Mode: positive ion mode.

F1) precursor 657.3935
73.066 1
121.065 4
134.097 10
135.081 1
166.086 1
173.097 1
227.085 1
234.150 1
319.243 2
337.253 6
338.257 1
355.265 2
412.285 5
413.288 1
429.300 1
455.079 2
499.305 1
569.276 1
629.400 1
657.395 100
Likely formula C32H54N6O7 ([M+Na]+, ion C32H54N6NaO7+). This ion alone may not settle the call. Confidence 0.81. Retention 567 s.
Peaks: 73.066 = C4H9O+ | 121.065 = C8H9O+ | 134.097 = C9H12N+ | 135.081 = C9H11O+ | 166.086 = C9H12NO2+ | 173.097 = C12H13O+ | 234.150 = C14H20NO2+ | 319.243 = C24H31+ | 355.265 = C24H35O2+ | 629.400 = C31H54N6NaO6+ (CO lost) | 657.395 = C32H54N6NaO7+ precursor

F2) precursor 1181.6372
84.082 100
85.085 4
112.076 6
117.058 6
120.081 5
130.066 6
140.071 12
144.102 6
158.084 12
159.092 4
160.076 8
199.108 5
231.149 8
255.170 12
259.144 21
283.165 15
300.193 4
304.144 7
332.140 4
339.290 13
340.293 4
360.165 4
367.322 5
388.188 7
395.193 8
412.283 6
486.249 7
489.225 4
Small ions: 144.102 C7H14NO2+, 140.071 C7H10NO2+, 130.066 C9H8N+, 112.076 C6H10NO+, 84.082 C5H10N+. Possible markers: 84.082 (lysine or pipecolate immonium). Retention 570 s.

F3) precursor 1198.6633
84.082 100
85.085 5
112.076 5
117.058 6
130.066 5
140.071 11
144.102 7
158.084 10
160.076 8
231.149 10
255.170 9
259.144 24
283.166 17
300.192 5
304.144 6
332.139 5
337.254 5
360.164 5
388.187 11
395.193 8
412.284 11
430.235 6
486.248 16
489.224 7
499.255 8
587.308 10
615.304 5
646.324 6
Small ions: 144.102 C7H14NO2+, 140.071 C7H10NO2+, 112.076 C6H10NO+, 84.082 C5H10N+. Possible markers: 84.082 (lysine or pipecolate immonium). Retention 572 s.

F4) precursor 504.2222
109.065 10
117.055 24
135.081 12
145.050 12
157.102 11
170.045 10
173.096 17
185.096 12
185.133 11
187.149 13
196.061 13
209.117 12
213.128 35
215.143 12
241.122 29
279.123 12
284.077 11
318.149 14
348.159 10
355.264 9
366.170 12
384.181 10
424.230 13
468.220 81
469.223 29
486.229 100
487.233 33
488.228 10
Small ions: 157.102 C12H13+, 135.081 C9H11O+, 117.055 C5H9O3+, 109.065 C7H9O+. Retention 572 s.

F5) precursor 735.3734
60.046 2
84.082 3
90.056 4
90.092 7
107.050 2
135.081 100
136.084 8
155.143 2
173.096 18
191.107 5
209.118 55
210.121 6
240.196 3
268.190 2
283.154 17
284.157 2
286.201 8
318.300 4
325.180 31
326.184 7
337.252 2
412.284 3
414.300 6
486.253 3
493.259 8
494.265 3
Small ions: 135.081 C9H11O+, 90.092 C4H12NO+. Retention 574 s.

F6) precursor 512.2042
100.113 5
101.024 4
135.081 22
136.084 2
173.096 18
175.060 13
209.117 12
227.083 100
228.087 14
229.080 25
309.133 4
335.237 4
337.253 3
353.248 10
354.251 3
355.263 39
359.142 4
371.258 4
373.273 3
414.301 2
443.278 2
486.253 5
Small ions: 135.081 C9H11O+, 100.113 C6H14N+. Retention 575 s.

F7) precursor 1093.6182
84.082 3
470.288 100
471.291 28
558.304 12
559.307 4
Ion formula probably C58H90N2NaO16+. Confidence 0.68. Retention 576 s.

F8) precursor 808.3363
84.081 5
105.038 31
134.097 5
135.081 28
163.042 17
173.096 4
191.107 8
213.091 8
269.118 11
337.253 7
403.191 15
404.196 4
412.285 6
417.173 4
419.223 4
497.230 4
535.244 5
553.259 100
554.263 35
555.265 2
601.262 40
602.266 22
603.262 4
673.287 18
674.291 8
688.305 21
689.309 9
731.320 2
Small ions: 135.081 C9H11O+, 134.097 C9H12N+, 84.081 C5H10N+. Retention 580 s.

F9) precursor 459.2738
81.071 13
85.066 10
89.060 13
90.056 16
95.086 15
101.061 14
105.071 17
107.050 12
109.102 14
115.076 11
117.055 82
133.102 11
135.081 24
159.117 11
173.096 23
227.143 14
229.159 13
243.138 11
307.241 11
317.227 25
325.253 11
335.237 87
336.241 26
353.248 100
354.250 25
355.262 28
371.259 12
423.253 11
Ion formula probably C27H39O6+. Confidence 0.81. Retention 581 s.
Peaks: 81.071 = C6H9+ | 85.066 = C5H9O+ | 95.086 = C7H11+ | 101.061 = C5H9O2+ | 105.071 = C8H9+ | 107.050 = C7H7O+ | 109.102 = C8H13+ | 115.076 = C6H11O2+ | 117.055 = C5H9O3+ | 133.102 = C10H13+ | 135.081 = C9H11O+ | 159.117 = C12H15+ | 173.096 = C12H13O+ | 227.143 = C16H19O+ | 229.159 = C16H21O+ | 243.138 = C16H19O2+ | 317.227 = C24H29+ | 325.253 = C23H33O+ | 335.237 = C24H31O+ | 353.248 = C24H33O2+ | 371.259 = C24H35O3+ (C3H4O3 lost) | 423.253 = C27H35O4+ (2 H2O lost)

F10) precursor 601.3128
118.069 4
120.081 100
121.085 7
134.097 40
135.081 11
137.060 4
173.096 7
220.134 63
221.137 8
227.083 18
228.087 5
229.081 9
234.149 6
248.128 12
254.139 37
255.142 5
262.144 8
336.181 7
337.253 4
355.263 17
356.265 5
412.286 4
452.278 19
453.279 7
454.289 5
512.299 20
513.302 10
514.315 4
Small ions: 135.081 C9H11O+, 134.097 C9H12N+, 120.081 C8H10N+. Possible markers: 120.081 (phenylalanine immonium). Retention 582 s.

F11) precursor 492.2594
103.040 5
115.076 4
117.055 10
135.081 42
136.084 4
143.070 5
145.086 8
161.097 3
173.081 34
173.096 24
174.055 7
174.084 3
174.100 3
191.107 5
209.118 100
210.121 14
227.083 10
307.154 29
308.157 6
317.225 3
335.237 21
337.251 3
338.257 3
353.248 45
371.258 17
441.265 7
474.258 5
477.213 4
Small ions: 135.081 C9H11O+, 117.055 C5H9O3+. Retention 583 s.

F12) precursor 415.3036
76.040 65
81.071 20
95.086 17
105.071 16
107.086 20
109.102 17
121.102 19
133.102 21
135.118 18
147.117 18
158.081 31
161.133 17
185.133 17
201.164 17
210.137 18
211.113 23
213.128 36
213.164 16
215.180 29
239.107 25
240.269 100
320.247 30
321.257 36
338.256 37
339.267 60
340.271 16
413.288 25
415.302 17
Small ions: 161.133 C12H17+, 158.081 C7H12NO3+, 147.117 C11H15+, 135.118 C10H15+, 133.102 C10H13+, 121.102 C9H13+, 109.102 C8H13+, 107.086 C8H11+, 105.071 C8H9+, 95.086 C7H11+, 81.071 C6H9+. Retention 585 s.

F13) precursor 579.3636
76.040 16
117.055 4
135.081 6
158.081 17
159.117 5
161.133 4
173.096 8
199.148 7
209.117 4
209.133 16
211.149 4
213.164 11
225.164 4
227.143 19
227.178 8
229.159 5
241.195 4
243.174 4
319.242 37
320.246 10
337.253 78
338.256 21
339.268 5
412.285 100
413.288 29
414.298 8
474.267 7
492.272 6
[M+H]+ of C31H50N2O8; probably CC(CCC(=O)NCC(=O)O)C1CCC2C3C(O)CC4CC(O)CCC4(C)C3CC(N3CC(O)CC3C(=O)O)C12C or a near isomer. Confidence 0.76. Retention 586 s.
Chance of each structure for C31H50N2O8 [M+H]+: CC(CCC(=O)NCC(=O)O)C1CCC2C3C(O)CC4CC(O)CCC4(C)C3CC(N3CC(O)CC3C(=O)O)C12C, p=13% | something else, p=87%
Peaks: 76.040 = C2H6NO2+ | 117.055 = C5H9O3+ | 135.081 = C9H11O+ | 158.081 = C7H12NO3+ | 159.117 = C12H15+ | 173.096 = C12H13O+ | 199.148 = C15H19+ | 209.133 = C16H17+ | 211.149 = C16H19+ | 213.164 = C16H21+ | 227.143 = C16H19O+ | 229.159 = C16H21O+ | 337.253 = C24H33O+ | 339.268 = C24H35O+ | 412.285 = C26H38NO3+

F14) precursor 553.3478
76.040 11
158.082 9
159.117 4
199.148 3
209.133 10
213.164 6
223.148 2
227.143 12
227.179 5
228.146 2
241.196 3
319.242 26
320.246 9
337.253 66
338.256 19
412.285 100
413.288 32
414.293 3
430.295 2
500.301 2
Ion formula probably C29H49N2O8+. Retention 589 s.

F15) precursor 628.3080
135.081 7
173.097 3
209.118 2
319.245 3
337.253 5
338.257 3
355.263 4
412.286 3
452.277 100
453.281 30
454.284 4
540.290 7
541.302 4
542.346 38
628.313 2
Precursor loses C6H8O6 to 452.277. Small ions: 135.081 C9H11O+. Retention 589 s.

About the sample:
Species: Fusarium fujikuroi
Instrument: Q Exactive
This injection: material: culture extract; medium: high-nitrogen ICI medium (60 mM NH4NO3); treatment: conditioned medium of R. solanacearum GMI1000 (ralsolamycin producer)
Study: Fusarium
